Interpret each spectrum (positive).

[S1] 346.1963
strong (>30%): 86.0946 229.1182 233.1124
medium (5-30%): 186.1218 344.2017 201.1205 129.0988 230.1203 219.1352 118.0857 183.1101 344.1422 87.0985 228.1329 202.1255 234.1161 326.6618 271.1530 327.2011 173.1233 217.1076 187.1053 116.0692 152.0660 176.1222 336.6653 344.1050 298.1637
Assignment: Tentative formulas, best first: C15H28N3O6+ 0.13. Low-mass fragments fit 118.0857 C5H12NO2+, 116.0692 C5H10NO2+, 86.0946 C5H12N+. tR 222 s.

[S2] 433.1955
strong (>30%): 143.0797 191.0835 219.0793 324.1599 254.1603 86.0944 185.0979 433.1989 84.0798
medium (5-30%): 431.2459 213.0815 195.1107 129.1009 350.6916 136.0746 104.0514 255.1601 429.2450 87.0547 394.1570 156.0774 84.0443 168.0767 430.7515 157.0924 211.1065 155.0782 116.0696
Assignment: Low-mass fragments fit 143.0797 C6H11N2O2+, 116.0696 C5H10NO2+, 87.0547 C3H7N2O+, 84.0798 C5H10N+, 84.0443 C4H6NO+. tR 222 s.

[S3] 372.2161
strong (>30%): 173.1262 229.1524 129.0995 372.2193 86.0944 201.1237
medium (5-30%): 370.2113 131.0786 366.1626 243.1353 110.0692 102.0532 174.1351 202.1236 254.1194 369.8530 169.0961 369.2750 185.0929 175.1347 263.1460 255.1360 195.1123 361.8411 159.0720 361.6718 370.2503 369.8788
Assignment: Low-mass fragments fit 102.0532 C4H8NO2+. tR 222 s.

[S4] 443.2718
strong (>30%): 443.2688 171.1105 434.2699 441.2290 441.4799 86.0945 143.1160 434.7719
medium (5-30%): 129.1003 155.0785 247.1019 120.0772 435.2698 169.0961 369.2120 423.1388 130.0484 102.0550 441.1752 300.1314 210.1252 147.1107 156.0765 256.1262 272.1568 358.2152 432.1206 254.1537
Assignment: Low-mass fragments fit 147.1107 C6H15N2O2+, 130.0484 C5H8NO3+, 102.0550 C4H8NO2+, 86.0945 C5H12N+. tR 227 s.

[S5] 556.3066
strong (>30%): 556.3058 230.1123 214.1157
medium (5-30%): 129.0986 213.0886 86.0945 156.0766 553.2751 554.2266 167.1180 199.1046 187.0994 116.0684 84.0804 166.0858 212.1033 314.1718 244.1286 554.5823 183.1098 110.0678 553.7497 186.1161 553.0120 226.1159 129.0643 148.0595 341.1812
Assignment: Low-mass fragments fit 166.0858 C9H12NO2+, 129.0643 C5H9N2O2+, 116.0684 C5H10NO2+, 86.0945 C5H12N+, 84.0804 C5H10N+. tR 227 s.

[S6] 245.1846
strong (>30%): 86.0948 [C5H12N+ (loss of C7H13NO3)] 245.1841 [C12H25N2O3+ precursor]
medium (5-30%): 129.1004 [C6H13N2O+ (loss of C6H12O2)] 227.0877 132.1014 [C6H14NO2+ (loss of C6H11NO)] 227.1628 209.0788 199.1826 158.0179 171.0226
weak (<5%): 229.1573 87.0998 227.1306 125.0427 123.0275 124.0811 198.1395 140.9950 182.0253 133.1068 177.0048 222.0682 228.0834 84.0809 173.1322 181.0511 189.1140 243.1875
Assignment: [M+H]+ of C12H24N2O3; a weak lead is Leucylleucine, CC(C)CC(N)C(=O)NC(CC(C)C)C(=O)O or something close to it. Confidence 0.56. tR 228 s.
Ranked candidates for C12H24N2O3 [M+H]+: Leucylleucine, CC(C)CC(N)C(=O)NC(CC(C)C)C(=O)O, p=0.10 | H-Leu-Ile-OH, CCC(C)C(NC(=O)C(N)CC(C)C)C(=O)O, p=0.09 | H-Ile-Leu-OH, CCC(C)C(N)C(=O)NC(CC(C)C)C(=O)O, p=0.03 | not listed, p=0.78

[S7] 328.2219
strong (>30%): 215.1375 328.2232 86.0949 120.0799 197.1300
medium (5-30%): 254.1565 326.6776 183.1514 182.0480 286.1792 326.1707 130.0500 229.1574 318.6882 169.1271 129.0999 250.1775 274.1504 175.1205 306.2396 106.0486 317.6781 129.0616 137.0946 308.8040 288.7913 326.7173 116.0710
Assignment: Low-mass fragments fit 120.0799 C8H10N+, 106.0486 C3H8NO3+, 86.0949 C5H12N+. tR 230 s.

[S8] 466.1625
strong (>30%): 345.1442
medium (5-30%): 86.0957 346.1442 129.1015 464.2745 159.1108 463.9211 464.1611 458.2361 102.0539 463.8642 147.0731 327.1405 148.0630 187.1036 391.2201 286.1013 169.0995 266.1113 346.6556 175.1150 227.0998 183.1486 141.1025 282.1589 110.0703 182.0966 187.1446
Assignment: Low-mass fragments fit 169.0995 C13H13+, 102.0539 C4H8NO2+, 86.0957 C5H12N+. tR 233 s.

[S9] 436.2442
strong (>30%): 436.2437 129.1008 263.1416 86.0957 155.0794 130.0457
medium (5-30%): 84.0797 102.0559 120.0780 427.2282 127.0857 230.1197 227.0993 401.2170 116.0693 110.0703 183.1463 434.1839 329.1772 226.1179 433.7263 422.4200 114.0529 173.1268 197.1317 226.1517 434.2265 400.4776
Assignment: Low-mass fragments fit 116.0693 C5H10NO2+, 86.0957 C5H12N+, 84.0797 C5H10N+. tR 234 s.

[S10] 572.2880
strong (>30%): 129.1012 [C6H13N2O+] 86.0948 [C5H12N+] 569.2805 570.3307 263.0864 [C9H15N2O7+] 569.8325 572.2958 136.0716 187.1040 120.0801 [C8H10N+] 110.0681 130.0505 [C8H6N2+•] 226.1530 [C11H20N3O2+] 566.2216 569.6302 155.0781 [C5H9N5O+•]
medium (5-30%): 570.2613 214.1166 [C9H16N3O3+] 557.6094 245.1115 [C10H17N2O5+] 150.0565 203.0998 [C8H15N2O4+] 243.0916 [C5H15N4O7+] 259.0873 209.1258 [C11H17N2O2+] 243.1265 [C6H19N4O6+] 567.5136 226.1217 [C15H16NO+]
Assignment: Best ion formula, uncertain: C25H42N5O10+. This spectrum alone may not be enough to confirm it. Confidence 0.56. tR 239 s.

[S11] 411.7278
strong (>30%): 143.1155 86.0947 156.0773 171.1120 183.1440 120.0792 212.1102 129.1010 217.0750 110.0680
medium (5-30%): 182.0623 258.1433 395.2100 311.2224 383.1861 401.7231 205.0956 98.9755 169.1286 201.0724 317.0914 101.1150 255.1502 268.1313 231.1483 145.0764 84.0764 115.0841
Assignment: Low-mass fragments fit 120.0792 C8H10N+, 86.0947 C5H12N+. tR 240 s.

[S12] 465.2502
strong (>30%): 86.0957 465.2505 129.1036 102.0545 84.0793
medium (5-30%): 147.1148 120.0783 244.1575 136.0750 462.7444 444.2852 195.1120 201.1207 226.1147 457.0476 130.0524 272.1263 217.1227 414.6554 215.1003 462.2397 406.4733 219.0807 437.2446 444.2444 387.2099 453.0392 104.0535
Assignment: Low-mass fragments fit 136.0750 C8H10NO+, 102.0545 C4H8NO2+, 86.0957 C5H12N+, 84.0793 C5H10N+. tR 243 s.

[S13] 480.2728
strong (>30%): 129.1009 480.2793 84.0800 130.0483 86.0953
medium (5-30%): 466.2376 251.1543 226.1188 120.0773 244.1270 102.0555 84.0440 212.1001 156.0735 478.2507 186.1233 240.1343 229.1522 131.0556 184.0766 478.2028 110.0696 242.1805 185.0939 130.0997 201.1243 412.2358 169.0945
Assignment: Low-mass fragments fit 130.0483 C5H8NO3+, 86.0953 C5H12N+, 84.0800 C5H10N+, 84.0440 C4H6NO+. tR 244 s.

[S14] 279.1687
strong (>30%): 279.1684 [C15H23N2O3+ precursor] 86.0945 [C5H12N+ (loss of C10H11NO3)] 120.0786 [C8H10N+ (loss of C7H13NO3)] 166.0852 [C9H12NO2+ (loss of C6H11NO)]
medium (5-30%): 233.1621 [C14H21N2O+ (loss of CH2O2)] 214.1412 [C11H20NO3+ (loss of C4H3N)] 146.0588 [C9H8NO+ (loss of C6H15NO2)] 166.1215 [C10H16NO+ (loss of C5H7NO2)] 132.1014 [C6H14NO2+ (loss of C9H9NO)] 260.0445 140.9973 230.1552 166.0467 178.0135 107.0426 88.0381 [C3H6NO2+ (loss of C12H17NO)] 122.0231 [C6H4NO2+ (loss of C9H19NO)]
weak (<5%): 232.1203 102.0529 [C4H8NO2+ (loss of C11H15NO)] 174.0474 204.1085 201.0384 255.1488 257.0309 87.0983 177.0024 243.1200 252.9298
Assignment: [M+H]+ of C15H22N2O3; a weak lead is H-Ile-Phe, CCC(C)C(N)C(=O)NC(Cc1ccccc1)C(=O)O or something close to it. Likely class: Carboxylic acids and derivatives. Confidence 0.56. tR 247 s.
Ranked candidates for C15H22N2O3 [M+H]+: H-Ile-Phe, CCC(C)C(N)C(=O)NC(Cc1ccccc1)C(=O)O, p=0.25 | H-Leu-Phe-OH, CC(C)CC(N)C(=O)NC(Cc1ccccc1)C(=O)O, p=0.22 | not listed, p=0.53

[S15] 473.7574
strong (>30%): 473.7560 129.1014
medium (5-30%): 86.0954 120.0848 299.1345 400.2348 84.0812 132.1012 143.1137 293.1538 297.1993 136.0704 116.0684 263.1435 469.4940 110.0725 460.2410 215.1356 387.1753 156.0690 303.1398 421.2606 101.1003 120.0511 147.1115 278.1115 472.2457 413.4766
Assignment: Low-mass fragments fit 132.1012 C6H14NO2+, 86.0954 C5H12N+, 84.0812 C5H10N+. tR 247 s.

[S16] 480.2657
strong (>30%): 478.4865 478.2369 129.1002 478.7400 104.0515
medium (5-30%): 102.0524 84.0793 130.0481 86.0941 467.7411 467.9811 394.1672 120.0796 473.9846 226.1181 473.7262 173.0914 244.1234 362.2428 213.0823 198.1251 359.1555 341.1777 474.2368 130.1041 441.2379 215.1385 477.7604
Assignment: Low-mass fragments fit 130.0481 C5H8NO3+, 120.0796 C8H10N+, 84.0793 C5H10N+. tR 249 s.

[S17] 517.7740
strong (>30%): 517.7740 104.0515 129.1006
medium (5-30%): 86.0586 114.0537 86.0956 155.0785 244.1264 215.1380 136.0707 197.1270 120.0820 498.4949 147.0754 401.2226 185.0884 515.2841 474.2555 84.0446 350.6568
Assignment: Low-mass fragments fit 114.0537 C5H8NO2+, 86.0956 C5H12N+, 86.0586 C4H8NO+, 84.0446 C4H6NO+. tR 251 s.

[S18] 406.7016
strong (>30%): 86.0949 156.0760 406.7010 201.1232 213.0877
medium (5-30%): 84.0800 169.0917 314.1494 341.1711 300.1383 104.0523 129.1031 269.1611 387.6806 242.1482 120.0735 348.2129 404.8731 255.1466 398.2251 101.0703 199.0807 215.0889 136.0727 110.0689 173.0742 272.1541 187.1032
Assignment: Low-mass fragments fit 101.0703 C4H9N2O+, 86.0949 C5H12N+, 84.0800 C5H10N+. tR 255 s.

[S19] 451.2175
strong (>30%): 120.0788 [C8H10N+] 281.1095 [C13H17N2O5+ (loss of C8H14N2O2)] 451.2183 [C21H31N4O7+ precursor] 318.1797 143.1152
medium (5-30%): 86.0954 [C5H12N+] 416.1231 136.0748 [C8H10NO+] 282.1118 171.1135 84.0795 [C5H10N+] 449.1836 102.0558 319.1845 434.1328 129.1005 [C6H13N2O+] 433.2058 [C21H29N4O6+ (loss of H2O)] 448.7838 257.0776 [C15H13O4+ (loss of C6H18N4O3)] 212.1317
weak (<5%): 167.0797 [C8H11N2O2+] 121.0820 239.1183 255.1144 110.0698 [C5H8N3+] 133.0552 111.0898 [C6H11N2+] 448.8838
Assignment: Best ion formula, uncertain: C21H31N4O7+. Confidence 0.80. tR 260 s.
Ranked candidates for C21H30N4O7 [M+H]+: CC(=O)NCCCCC(N)C(=O)NC(Cc1ccccc1)C(=O)NC(CC(=O)O)C(=O)O (in silico), p=0.04 | CCC(C)C(NC(=O)CN)C(=O)NC(Cc1ccccc1)C(=O)NC(CC(=O)O)C(=O)O (in silico), p=0.03 | CC(C)CC(NC(=O)CN)C(=O)NC(Cc1ccccc1)C(=O)NC(CC(=O)O)C(=O)O (in silico), p=0.03 | not listed, p=0.90

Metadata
Species: Mus musculus
Instrument: Bruker impact HD (Q-TOF)
Preparation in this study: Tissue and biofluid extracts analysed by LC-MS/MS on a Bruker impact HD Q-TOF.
This injection: time: embryonic day 17.5
Study: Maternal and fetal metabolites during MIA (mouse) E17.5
